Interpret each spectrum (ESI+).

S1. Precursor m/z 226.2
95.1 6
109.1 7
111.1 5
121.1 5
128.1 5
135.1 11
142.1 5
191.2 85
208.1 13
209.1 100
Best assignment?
Ion formula probably C14H28NO+. This spectrum alone may not be enough to confirm it. Observed at 838 s. CE 35.

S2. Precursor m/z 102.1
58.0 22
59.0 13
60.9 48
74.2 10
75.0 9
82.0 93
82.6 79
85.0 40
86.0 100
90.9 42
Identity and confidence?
Ion formula probably C5H12NO+. This spectrum alone may not be enough to confirm it. Observed at 838 s. CE 35.

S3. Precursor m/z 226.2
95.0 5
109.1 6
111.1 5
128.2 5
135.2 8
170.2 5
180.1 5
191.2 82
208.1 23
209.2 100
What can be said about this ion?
Ion formula probably C14H28NO+. This spectrum alone may not be enough to confirm it. Observed at 840 s. CE 35.

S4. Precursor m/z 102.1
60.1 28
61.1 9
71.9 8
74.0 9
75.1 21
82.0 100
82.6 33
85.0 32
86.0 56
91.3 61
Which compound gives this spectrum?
Ion formula probably C5H12NO+. This spectrum alone may not be enough to confirm it. Observed at 842 s. CE 35.

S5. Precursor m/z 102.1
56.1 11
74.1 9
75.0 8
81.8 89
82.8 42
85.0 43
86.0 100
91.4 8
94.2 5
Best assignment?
Ion formula probably C5H12NO+. This spectrum alone may not be enough to confirm it. Observed at 843 s. CE 35.

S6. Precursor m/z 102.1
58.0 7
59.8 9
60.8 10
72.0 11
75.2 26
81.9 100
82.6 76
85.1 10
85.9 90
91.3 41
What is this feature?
Ion formula probably C5H12NO+. This spectrum alone may not be enough to confirm it. Observed at 845 s. CE 35.

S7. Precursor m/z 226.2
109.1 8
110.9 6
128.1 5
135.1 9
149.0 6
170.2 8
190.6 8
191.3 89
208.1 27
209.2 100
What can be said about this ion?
Ion formula probably C14H28NO+. This spectrum alone may not be enough to confirm it. Observed at 846 s. CE 35.

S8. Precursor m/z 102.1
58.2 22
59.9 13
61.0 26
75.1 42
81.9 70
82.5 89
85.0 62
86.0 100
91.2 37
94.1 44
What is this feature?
Ion formula probably C5H12NO+. This spectrum alone may not be enough to confirm it. Observed at 847 s. CE 35.

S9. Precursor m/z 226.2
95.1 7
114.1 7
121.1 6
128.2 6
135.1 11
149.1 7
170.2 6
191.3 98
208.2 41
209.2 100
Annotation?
Ion formula probably C14H28NO+. This spectrum alone may not be enough to confirm it. Observed at 848 s. CE 35.

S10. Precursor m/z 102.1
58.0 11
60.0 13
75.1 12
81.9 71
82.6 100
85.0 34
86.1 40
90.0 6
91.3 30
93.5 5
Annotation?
Ion formula probably C5H12NO+. This spectrum alone may not be enough to confirm it. Observed at 849 s. CE 35.

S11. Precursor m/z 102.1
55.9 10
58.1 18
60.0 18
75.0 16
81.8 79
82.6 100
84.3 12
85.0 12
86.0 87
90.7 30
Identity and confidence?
Ion formula probably C5H12NO+. This spectrum alone may not be enough to confirm it. Observed at 851 s. CE 35.

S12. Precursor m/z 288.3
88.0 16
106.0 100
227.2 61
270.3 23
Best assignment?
Ion formula probably C16H34NO3+. This spectrum alone may not be enough to confirm it. Observed at 856 s. CE 35.

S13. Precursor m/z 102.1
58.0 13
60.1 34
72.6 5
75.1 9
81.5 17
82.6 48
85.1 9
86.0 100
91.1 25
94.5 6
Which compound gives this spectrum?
Ion formula probably C5H12NO+. This spectrum alone may not be enough to confirm it. Observed at 857 s. CE 35.

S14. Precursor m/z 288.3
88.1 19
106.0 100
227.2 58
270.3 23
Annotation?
Ion formula probably C16H34NO3+. This spectrum alone may not be enough to confirm it. Observed at 857 s. CE 35.

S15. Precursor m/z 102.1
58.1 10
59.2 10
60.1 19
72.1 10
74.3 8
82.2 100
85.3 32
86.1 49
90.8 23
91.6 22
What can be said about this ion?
Ion formula probably C5H12NO+. This spectrum alone may not be enough to confirm it. Observed at 859 s. CE 35.

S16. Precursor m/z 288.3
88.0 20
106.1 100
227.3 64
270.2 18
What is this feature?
Ion formula probably C16H34NO3+. This spectrum alone may not be enough to confirm it. Observed at 861 s. CE 35.

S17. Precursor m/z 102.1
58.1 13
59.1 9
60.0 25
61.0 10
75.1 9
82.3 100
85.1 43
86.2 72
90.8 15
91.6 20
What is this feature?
Ion formula probably C5H12NO+. This spectrum alone may not be enough to confirm it. Observed at 863 s. CE 35.

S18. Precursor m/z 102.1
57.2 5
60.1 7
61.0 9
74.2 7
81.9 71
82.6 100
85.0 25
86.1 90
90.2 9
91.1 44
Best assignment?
Ion formula probably C5H12NO+. This spectrum alone may not be enough to confirm it. Observed at 865 s. CE 35.

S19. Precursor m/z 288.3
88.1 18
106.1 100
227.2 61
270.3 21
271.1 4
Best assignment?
Ion formula probably C16H34NO3+. This spectrum alone may not be enough to confirm it. Observed at 865 s. CE 35.

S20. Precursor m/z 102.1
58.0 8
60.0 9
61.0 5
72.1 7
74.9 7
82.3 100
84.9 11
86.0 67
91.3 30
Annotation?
Ion formula probably C5H12NO+. This spectrum alone may not be enough to confirm it. Observed at 868 s. CE 35.

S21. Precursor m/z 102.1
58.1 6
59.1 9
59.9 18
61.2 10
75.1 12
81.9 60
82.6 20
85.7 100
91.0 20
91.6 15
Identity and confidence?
Ion formula probably C5H12NO+. This spectrum alone may not be enough to confirm it. Observed at 870 s. CE 35.

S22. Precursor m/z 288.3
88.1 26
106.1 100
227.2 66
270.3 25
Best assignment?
Ion formula probably C16H34NO3+. This spectrum alone may not be enough to confirm it. Observed at 871 s. CE 35.

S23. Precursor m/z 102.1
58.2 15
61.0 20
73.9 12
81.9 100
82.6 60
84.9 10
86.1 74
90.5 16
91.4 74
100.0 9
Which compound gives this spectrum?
Ion formula probably C5H12NO+. This spectrum alone may not be enough to confirm it. Observed at 872 s. CE 35.

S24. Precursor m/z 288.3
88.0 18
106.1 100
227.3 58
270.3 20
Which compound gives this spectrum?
Ion formula probably C16H34NO3+. This spectrum alone may not be enough to confirm it. Observed at 873 s. CE 35.

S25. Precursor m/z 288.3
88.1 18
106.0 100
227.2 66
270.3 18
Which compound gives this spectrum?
Ion formula probably C16H34NO3+. This spectrum alone may not be enough to confirm it. Observed at 877 s. CE 35.

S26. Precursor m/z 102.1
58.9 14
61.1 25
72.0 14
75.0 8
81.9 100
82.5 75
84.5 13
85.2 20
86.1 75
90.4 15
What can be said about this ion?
Ion formula probably C5H12NO+. This spectrum alone may not be enough to confirm it. Observed at 877 s. CE 35.

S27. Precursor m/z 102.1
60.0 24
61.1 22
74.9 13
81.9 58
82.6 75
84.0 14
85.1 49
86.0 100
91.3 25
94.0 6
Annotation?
Ion formula probably C5H12NO+. This spectrum alone may not be enough to confirm it. Observed at 878 s. CE 35.

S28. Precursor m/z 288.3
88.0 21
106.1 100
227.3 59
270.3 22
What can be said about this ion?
Ion formula probably C16H34NO3+. This spectrum alone may not be enough to confirm it. Observed at 879 s. CE 35.

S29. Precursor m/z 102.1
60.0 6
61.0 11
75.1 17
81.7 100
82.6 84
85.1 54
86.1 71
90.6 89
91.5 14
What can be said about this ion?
Ion formula probably C5H12NO+. This spectrum alone may not be enough to confirm it. Observed at 882 s. CE 35.

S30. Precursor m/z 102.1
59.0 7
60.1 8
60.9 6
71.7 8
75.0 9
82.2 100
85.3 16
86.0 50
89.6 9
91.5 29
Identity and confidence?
Ion formula probably C5H12NO+. This spectrum alone may not be enough to confirm it. Observed at 885 s. CE 35.
